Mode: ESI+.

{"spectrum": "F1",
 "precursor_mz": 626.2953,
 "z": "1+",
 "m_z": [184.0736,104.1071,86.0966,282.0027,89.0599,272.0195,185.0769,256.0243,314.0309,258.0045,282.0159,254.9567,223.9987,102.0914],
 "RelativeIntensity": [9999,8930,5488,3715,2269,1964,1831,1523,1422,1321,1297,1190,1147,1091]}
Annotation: Low-mass fragments fit 104.1071 C5H14NO+, 102.0914 C5H12NO+, 89.0599 C4H9O2+, 86.0966 C5H12N+. Possible markers: 104.1071 (choline), 89.0599 (polyethylene glycol unit). It comes off at 335 s.

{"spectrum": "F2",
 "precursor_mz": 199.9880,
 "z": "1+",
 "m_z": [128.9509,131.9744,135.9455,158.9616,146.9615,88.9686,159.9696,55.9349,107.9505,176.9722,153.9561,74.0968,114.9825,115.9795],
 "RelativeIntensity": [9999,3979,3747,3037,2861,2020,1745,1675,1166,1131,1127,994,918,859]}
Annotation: Likely inorganic or metal-containing ion. It comes off at 325 s.

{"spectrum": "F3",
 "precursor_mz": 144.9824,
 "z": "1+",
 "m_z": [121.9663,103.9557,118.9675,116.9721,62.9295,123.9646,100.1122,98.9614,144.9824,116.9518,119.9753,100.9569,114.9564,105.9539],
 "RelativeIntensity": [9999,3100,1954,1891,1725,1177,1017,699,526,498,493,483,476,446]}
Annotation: Likely inorganic or metal-containing ion. It comes off at 346 s.

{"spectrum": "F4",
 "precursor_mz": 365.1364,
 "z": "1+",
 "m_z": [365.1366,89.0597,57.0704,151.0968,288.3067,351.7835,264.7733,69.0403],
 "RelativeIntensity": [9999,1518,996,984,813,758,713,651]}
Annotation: Tentatively Di(propylene glycol) dibenzoate, CC(COCC(C)OC(=O)c1ccccc1)OC(=O)c1ccccc1 (C20H22O5, [M+Na]+). Likely class: Benzene and substituted derivatives. Another ion of the same compound would help confirm this. It comes off at 344 s.
Peaks: 365.1366 C20H22NaO5+ (precursor); 151.0968 C6H15O4+; 57.0704 C4H9+

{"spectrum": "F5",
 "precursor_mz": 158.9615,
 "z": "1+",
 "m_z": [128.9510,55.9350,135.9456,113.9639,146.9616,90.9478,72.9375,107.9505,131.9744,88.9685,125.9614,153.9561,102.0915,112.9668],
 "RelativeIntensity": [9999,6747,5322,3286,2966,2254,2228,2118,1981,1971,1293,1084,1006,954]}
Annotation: Likely inorganic or metal-containing ion. It comes off at 315 s.

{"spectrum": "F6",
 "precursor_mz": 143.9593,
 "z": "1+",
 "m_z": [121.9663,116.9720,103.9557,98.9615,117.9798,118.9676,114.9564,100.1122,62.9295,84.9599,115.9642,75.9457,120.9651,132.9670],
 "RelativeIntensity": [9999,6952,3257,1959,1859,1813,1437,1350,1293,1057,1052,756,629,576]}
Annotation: Likely inorganic or metal-containing ion. It comes off at 333 s.

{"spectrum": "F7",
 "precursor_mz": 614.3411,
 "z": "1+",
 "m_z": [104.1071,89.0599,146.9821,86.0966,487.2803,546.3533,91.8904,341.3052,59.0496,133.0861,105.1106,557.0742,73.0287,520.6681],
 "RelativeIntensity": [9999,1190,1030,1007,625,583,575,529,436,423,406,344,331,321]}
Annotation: Low-mass fragments fit 104.1071 C5H14NO+, 89.0599 C4H9O2+, 86.0966 C5H12N+. Possible markers: 104.1071 (choline). It comes off at 337 s.

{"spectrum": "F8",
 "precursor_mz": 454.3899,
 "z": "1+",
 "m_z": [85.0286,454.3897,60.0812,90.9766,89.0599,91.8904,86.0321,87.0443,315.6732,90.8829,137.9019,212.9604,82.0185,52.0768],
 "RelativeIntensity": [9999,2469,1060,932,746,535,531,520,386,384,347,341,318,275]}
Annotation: The ion is C27H52NO4+. This scan alone may not settle the call. It comes off at 346 s.
Peaks: 454.3897 C27H52NO4+ (precursor); 87.0443 C4H7O2+; 85.0286 C4H5O2+; 60.0812 C3H10N+

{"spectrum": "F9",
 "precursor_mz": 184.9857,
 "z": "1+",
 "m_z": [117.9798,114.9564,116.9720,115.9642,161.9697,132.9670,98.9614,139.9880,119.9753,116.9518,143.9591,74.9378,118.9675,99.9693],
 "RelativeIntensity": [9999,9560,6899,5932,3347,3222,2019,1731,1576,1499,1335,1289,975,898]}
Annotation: Likely inorganic or metal-containing ion. It comes off at 320 s.

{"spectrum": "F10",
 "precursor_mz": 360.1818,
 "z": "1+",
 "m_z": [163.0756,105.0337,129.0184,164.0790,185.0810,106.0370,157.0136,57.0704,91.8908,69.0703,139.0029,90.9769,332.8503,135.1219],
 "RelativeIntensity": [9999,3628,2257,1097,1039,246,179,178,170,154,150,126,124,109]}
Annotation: Tentatively Di(propylene glycol) dibenzoate, CC(COCC(C)OC(=O)c1ccccc1)OC(=O)c1ccccc1 (C20H22O5, [M+NH4]+). Likely class: Benzene and substituted derivatives. It comes off at 339 s.
Ranked candidates for C20H22O5 [M+NH4]+: Di(propylene glycol) dibenzoate, CC(COCC(C)OC(=O)c1ccccc1)OC(=O)c1ccccc1 61%; 2-(2-benzoyloxypropoxy)propyl benzoate, CC(COC(=O)c1ccccc1)OCC(C)OC(=O)c1ccccc1 14%; 2-(1-benzoyloxypropan-2-yloxy)propyl benzoate, CC(COC(=O)c1ccccc1)OC(C)COC(=O)c1ccccc1 6%; 3-(3-benzoyloxypropoxy)propyl benzoate, O=C(OCCCOCCCOC(=O)c1ccccc1)c1ccccc1 4%; other 15%
Peaks: 185.0810 C9H13O4+; 163.0756 C10H11O2+; 129.0184 C5H5O4+; 105.0337 C7H5O+

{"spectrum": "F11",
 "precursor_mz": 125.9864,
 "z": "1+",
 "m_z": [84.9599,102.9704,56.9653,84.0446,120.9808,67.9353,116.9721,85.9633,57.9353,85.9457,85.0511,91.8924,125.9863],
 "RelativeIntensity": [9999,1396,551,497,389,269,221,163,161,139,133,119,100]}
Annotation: Reads as calcium adduct ion (CaC3H4NO2+). It comes off at 320 s.

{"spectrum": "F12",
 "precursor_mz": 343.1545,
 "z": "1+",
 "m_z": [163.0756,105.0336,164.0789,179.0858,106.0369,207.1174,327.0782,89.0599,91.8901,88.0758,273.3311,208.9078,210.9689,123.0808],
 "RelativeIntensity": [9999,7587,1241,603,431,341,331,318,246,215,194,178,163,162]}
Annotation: Tentatively Di(propylene glycol) dibenzoate, CC(COCC(C)OC(=O)c1ccccc1)OC(=O)c1ccccc1 (C20H22O5, [M+H]+). Likely class: Benzene and substituted derivatives. It comes off at 318 s.
Ranked candidates for C20H22O5 [M+H]+: Di(propylene glycol) dibenzoate, CC(COCC(C)OC(=O)c1ccccc1)OC(=O)c1ccccc1 60%; 2-(2-benzoyloxypropoxy)propyl benzoate, CC(COC(=O)c1ccccc1)OCC(C)OC(=O)c1ccccc1 11%; 3-(3-benzoyloxypropoxy)propyl benzoate, O=C(OCCCOCCCOC(=O)c1ccccc1)c1ccccc1 10%; 2-(1-benzoyloxypropan-2-yloxy)propyl benzoate, CC(COC(=O)c1ccccc1)OC(C)COC(=O)c1ccccc1 9%; other 10%
Peaks: 179.0858 C14H11+; 163.0756 C10H11O2+; 105.0336 C7H5O+

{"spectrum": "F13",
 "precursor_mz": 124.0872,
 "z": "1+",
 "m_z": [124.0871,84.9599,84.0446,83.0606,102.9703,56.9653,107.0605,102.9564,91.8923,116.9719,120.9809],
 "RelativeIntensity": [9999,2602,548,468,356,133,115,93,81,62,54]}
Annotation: Best ion formula, uncertain: C6H10N3+. The call may need more than this one scan. It comes off at 344 s.

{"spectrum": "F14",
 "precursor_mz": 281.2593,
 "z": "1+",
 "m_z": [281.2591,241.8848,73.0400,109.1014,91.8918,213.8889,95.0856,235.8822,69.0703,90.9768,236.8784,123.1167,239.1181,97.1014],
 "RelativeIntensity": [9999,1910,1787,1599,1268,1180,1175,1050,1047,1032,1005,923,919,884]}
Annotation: Best ion formula, uncertain: C17H33N2O+. This scan alone may not settle the call. It comes off at 327 s.

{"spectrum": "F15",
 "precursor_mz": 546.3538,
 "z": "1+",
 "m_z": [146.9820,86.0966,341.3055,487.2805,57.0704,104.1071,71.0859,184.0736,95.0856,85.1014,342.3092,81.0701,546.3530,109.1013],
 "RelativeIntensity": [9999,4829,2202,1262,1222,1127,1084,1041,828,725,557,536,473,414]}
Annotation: Ion C26H54NNaO7P+, likely [M+Na]+ of C26H54NO7P; structure open. Likely class: Glycerophospholipids. It comes off at 329 s.
Peaks: 546.3530 C26H54NNaO7P+ (precursor); 487.2805 C23H45NaO7P+; 341.3055 C21H41O3+; 146.9820 C2H5NaO4P+; 109.1013 C8H13+; 104.1071 C5H14NO+; 95.0856 C7H11+; 86.0966 C5H12N+; 85.1014 C6H13+; 81.0701 C6H9+; 71.0859 C5H11+; 57.0704 C4H9+

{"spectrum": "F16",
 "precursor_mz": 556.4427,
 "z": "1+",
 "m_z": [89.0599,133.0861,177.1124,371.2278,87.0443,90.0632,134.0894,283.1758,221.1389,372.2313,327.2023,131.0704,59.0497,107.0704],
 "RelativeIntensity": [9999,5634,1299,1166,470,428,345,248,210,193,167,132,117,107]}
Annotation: [M+NH4]+ of C28H58O9; probably Octaethylene glycol monododecyl ether, CCCCCCCCCCCCOCCOCCOCCOCCOCCOCCOCCOCCO or a near isomer. Likely class: Organooxygen compounds. It comes off at 345 s.
Ranked candidates for C28H58O9 [M+NH4]+: Octaethylene glycol monododecyl ether, CCCCCCCCCCCCOCCOCCOCCOCCOCCOCCOCCOCCO 74%; other 26%
Peaks: 371.2278 C16H35O9+; 177.1124 C8H17O4+; 133.0861 C6H13O3+; 89.0599 C4H9O2+; 87.0443 C4H7O2+

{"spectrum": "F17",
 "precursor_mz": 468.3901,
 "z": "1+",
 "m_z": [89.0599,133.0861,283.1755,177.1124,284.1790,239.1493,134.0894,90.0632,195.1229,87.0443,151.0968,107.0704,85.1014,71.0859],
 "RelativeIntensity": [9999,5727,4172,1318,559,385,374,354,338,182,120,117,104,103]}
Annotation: Ion C24H54NO7+, likely [M+NH4]+ of C24H50O7; structure open. Likely class: Organooxygen compounds. It comes off at 349 s.
Ranked candidates for C24H50O7 [M+NH4]+: Hexaethylene glycol monododecyl ether, CCCCCCCCCCCCOCCOCCOCCOCCOCCOCCO 38%; CCCCCCCCCCC(C)OCCOCCOCCOCCOCCOCCO (in silico) 5%; other 57%
Peaks: 283.1755 C12H27O7+

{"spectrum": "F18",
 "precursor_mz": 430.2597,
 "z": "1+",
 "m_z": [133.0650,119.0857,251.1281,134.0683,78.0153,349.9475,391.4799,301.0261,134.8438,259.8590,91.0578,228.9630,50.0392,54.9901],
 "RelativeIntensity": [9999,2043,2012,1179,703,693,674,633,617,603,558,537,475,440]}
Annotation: Tentative formulas, best first: C25H36NO5+ (score 0.20, explains 41%). Low-mass fragments fit 119.0857 C9H11+. It comes off at 317 s.

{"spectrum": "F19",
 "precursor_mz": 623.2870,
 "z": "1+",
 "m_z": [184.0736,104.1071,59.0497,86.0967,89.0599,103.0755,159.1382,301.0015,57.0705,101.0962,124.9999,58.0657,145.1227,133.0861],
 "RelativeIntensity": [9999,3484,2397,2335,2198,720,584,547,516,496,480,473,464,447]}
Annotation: Low-mass fragments fit 159.1382 C9H19O2+, 104.1071 C5H14NO+, 103.0755 C5H11O2+, 89.0599 C4H9O2+, 86.0967 C5H12N+. Possible markers: 104.1071 (choline), 89.0599 (polyethylene glycol unit). It comes off at 336 s.

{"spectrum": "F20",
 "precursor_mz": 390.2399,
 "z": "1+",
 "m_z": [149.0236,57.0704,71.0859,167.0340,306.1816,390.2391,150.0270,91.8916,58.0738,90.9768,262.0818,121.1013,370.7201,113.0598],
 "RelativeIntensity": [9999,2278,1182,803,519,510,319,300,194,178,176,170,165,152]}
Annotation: Tentative formulas, best first: C21H32N3O4+ (score 0.09, explains 73%). Low-mass fragments fit 71.0859 C5H11+, 57.0704 C4H9+. It comes off at 348 s.

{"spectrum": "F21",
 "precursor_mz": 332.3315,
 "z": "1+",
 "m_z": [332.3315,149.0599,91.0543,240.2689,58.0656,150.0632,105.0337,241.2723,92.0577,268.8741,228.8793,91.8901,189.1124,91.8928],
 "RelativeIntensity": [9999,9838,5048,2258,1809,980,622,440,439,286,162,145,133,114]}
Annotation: The ion is C23H42N+. It comes off at 321 s.

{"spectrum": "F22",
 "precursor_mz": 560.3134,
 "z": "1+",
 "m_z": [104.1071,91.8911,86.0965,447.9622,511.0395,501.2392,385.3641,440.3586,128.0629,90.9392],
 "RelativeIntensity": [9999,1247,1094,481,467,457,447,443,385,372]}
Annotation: Likely the lipid LPC 18:1 (C26H52NO7P, [M+K]+). It comes off at 313 s.
Peaks: 501.2392 C23H43KO7P+; 104.1071 C5H14NO+; 86.0965 C5H12N+

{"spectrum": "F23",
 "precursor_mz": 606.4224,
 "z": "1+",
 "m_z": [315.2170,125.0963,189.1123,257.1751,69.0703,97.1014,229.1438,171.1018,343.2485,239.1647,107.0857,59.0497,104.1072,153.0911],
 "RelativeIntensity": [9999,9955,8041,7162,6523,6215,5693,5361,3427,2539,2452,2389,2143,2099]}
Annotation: Best ion formula, uncertain: C31H60NO10+. It comes off at 334 s.
Peaks: 343.2485 C19H35O5+; 315.2170 C17H31O5+; 257.1751 C14H25O4+; 239.1647 C14H23O3+; 229.1438 C12H21O4+; 189.1123 C9H17O4+; 171.1018 C9H15O3+; 153.0911 C9H13O2+; 125.0963 C8H13O+; 107.0857 C8H11+; 97.1014 C7H13+; 69.0703 C5H9+; 59.0497 C3H7O+

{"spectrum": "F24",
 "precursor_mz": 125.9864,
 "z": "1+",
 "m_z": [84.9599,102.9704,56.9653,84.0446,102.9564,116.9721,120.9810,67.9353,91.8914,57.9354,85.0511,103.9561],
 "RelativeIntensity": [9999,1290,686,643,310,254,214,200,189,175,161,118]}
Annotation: Reads as calcium adduct ion (CaC3H4NO2+). It comes off at 342 s.

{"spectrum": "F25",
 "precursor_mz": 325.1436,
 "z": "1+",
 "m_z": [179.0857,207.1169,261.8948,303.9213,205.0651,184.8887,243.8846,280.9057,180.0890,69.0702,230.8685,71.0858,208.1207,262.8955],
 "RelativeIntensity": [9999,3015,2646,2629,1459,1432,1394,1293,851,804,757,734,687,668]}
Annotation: Ion C20H21O4+, likely [M+H]+ of C20H20O4; structure open. This scan alone may not settle the call. It comes off at 319 s.
Peaks: 207.1169 C16H15+; 205.0651 C15H9O+; 179.0857 C14H11+; 71.0858 C5H11+; 69.0702 C5H9+

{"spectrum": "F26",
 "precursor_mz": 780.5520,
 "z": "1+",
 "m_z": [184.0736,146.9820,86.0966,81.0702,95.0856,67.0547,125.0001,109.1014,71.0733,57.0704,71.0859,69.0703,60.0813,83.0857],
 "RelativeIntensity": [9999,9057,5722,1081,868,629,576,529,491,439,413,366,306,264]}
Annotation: Tentatively the lipid PC 36:5 (C44H78NO8P, [M+H]+). It comes off at 337 s.
Peaks: 184.0736 C5H15NO4P+; 125.0001 C2H6O4P+; 109.1014 C8H13+; 95.0856 C7H11+; 86.0966 C5H12N+; 81.0702 C6H9+; 71.0859 C5H11+; 67.0547 C5H7+; 57.0704 C4H9+

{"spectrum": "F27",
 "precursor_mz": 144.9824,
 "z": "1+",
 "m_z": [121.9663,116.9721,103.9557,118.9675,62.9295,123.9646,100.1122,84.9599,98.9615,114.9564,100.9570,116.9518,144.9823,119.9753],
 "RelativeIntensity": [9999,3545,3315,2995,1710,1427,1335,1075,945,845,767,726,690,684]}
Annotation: Likely inorganic or metal-containing ion. It comes off at 318 s.

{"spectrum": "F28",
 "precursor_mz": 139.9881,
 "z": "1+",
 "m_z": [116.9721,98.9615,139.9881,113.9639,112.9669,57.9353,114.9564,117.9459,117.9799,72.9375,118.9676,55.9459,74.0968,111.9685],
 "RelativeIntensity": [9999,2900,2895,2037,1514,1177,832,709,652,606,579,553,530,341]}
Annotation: Likely inorganic or metal-containing ion. It comes off at 334 s.

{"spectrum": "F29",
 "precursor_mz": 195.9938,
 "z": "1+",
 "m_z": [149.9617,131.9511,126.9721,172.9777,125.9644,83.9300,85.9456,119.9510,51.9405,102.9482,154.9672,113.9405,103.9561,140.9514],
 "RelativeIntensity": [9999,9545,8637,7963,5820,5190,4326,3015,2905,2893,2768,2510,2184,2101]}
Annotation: Likely inorganic or metal-containing ion. It comes off at 327 s.

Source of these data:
Species: Mus musculus
Acquired on: Q Exactive
Sample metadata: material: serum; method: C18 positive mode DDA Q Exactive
Project: Maternal Infant Mouse Antibiotics
